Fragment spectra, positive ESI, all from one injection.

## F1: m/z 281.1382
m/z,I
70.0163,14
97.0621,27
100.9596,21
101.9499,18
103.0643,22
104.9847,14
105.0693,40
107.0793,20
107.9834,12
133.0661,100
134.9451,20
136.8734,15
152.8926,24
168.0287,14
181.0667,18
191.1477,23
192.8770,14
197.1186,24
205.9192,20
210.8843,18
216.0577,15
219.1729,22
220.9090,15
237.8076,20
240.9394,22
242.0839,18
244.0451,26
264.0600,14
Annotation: Tentative composition C15H21O5+. Some main peaks are unassigned, so the spectrum may be mixed. Retention time: 337 s.

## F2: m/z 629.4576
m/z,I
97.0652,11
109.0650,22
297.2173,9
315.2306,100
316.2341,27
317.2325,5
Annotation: Tentative composition C42H61O4+. Estimated probability 0.88. Retention time: 335 s.
Fragment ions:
- 97.0652 C6H9O+
- 109.0650 C7H9O+
- 297.2173 C21H29O+
- 315.2306 C21H31O2+

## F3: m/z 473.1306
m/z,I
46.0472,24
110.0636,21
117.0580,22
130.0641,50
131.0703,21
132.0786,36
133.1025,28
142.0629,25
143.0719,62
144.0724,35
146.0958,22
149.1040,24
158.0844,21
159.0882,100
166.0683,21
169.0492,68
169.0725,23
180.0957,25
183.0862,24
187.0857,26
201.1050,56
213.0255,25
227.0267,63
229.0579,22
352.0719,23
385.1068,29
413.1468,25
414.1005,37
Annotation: [M+H]+ of C22H18F6N2O3, probably CC(=O)NC(Cc1c[nH]c2ccccc12)C(=O)OCc1cc(C(F)(F)F)cc(C(F)(F)F)c1. Estimated probability 0.82. Retention time: 335 s.
Chance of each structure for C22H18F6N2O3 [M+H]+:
- CC(=O)NC(Cc1c[nH]c2ccccc12)C(=O)OCc1cc(C(F)(F)F)cc(C(F)(F)F)c1, p=0.82
- other, p=0.18
Fragment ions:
- 166.0683 C6H10F2NO2+

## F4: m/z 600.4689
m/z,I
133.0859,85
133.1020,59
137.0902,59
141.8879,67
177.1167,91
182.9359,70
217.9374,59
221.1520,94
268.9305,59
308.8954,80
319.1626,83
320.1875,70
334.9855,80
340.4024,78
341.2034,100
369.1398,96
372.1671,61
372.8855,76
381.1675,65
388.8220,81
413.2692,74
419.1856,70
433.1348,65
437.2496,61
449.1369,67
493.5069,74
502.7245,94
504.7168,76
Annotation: Tentative composition C30H66NO10+. Some main peaks are unassigned, so the spectrum may be mixed. Retention time: 374 s.

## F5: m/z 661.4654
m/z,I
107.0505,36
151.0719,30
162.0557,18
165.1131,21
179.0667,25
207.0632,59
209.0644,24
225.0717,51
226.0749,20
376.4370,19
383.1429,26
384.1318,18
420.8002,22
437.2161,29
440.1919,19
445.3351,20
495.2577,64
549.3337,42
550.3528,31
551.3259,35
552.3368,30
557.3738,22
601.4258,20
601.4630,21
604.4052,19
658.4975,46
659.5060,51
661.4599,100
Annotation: Tentative composition C37H66NaO8+. This spectrum alone may not be enough to confirm it. Retention time: 510 s.

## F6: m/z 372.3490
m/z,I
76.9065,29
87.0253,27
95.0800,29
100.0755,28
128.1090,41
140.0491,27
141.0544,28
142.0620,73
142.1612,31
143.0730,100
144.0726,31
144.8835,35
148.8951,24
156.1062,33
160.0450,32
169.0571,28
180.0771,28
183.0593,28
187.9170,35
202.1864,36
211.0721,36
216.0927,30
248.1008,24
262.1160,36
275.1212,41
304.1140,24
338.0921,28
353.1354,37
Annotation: Tentative composition C22H46NO3+. A better scan would help confirm this. Some main peaks are unassigned, so the spectrum may be mixed. Retention time: 365 s.

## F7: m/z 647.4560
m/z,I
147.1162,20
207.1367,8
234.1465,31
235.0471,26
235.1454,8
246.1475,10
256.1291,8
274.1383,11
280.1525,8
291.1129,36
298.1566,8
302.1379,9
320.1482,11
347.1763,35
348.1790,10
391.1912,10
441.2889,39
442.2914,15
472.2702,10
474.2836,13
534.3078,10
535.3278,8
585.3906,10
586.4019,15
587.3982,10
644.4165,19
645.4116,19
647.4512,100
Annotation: Tentative composition C42H64O3P+. A better scan would help confirm this. Retention time: 469 s.

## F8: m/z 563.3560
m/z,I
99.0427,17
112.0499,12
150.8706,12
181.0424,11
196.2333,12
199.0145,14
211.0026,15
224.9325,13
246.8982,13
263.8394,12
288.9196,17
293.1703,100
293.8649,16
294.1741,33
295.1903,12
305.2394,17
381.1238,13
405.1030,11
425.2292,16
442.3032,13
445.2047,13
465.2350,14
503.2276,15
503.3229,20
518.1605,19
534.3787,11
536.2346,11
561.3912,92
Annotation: Ion formula C30H52NaO8+; adduct and structure open. A better scan would help confirm this. Some main peaks are unassigned, so the spectrum may be mixed. Retention time: 382 s.

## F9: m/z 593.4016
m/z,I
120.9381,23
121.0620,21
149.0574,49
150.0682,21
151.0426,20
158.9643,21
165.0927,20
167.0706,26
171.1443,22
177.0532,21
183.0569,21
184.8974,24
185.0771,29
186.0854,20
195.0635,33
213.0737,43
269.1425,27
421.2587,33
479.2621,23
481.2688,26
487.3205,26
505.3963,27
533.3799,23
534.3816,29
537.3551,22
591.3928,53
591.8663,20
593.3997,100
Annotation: C32H58NaO8+; most likely C32H58O8 as [M+Na]+. No structure assigned. A better scan would help confirm this. Estimated probability 0.77. Retention time: 499 s.
Chance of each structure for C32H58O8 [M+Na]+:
- tris(2-ethylhexyl) 2-acetyloxypropane-1,2,3-tricarboxylate, CCCCC(CC)COC(=O)CC(CC(=O)OCC(CC)CCCC)(OC(C)=O)C(=O)OCC(CC)CCCC, p=0.41
- CC(=O)OC(CC(=O)OCCCCCC(C)C)(CC(=O)OCCCCCC(C)C)C(=O)OCCCCCC(C)C, p=0.05
- other, p=0.54
Fragment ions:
- 121.0620 C6H10NaO+
- 167.0706 C9H11O3+
- 185.0771 C7H14NaO4+
- 421.2587 C22H38NaO6+
- 479.2621 C24H40NaO8+
- 533.3799 C30H54NaO6+ (C2H4O2 lost)
- 593.3997 C32H58NaO8+ precursor

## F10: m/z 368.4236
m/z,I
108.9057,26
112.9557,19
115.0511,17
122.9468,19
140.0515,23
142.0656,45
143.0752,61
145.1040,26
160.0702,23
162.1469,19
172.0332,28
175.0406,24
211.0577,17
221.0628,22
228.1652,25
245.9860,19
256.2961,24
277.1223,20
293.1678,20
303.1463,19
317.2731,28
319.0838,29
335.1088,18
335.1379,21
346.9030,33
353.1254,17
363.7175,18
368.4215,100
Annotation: Tentative composition C25H54N+. A better scan would help confirm this. Some main peaks are unassigned, so the spectrum may be mixed. Retention time: 381 s.

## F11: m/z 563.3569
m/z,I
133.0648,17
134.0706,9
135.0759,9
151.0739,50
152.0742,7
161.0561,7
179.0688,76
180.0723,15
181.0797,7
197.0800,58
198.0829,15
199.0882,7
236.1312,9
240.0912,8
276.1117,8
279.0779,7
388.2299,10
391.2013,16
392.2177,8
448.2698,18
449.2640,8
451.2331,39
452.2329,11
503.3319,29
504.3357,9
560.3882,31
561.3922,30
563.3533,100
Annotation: Tentative composition C30H52NaO8+. Estimated probability 0.63. Retention time: 471 s.
Fragment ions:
- 133.0648 C9H9O+
- 135.0759 C7H12NaO+
- 161.0561 C8H10NaO2+
- 451.2331 C22H36NaO8+
- 503.3319 C28H48NaO6+ (C2H4O2 lost)
- 563.3533 C30H52NaO8+ precursor

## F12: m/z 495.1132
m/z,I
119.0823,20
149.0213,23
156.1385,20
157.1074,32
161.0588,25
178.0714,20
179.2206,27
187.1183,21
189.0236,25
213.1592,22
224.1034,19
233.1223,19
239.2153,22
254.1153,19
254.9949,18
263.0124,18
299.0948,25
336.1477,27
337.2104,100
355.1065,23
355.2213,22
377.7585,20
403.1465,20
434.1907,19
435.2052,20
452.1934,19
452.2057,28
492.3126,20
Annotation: Ion formula C22H18F6N2NaO3+; adduct and structure open. This ion alone may not settle the call. Some main peaks are unassigned, so the spectrum may be mixed. Retention time: 335 s.

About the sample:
Acquired on: maXis
Study design: A library of known pharmacologically active compounds was pooled by plate row and analysed by LC-MS/MS to build reference spectra for a spectral library. Each run holds a pool of compounds from one library stock plate, with no biological comparison.
Preparation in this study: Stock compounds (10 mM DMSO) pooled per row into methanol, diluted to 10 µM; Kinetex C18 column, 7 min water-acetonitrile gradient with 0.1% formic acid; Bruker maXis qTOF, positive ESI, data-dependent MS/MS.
Run details: run type: standard; extract: methanol; dose: 10 µM
Project: NIH Pharmacologically Active Library
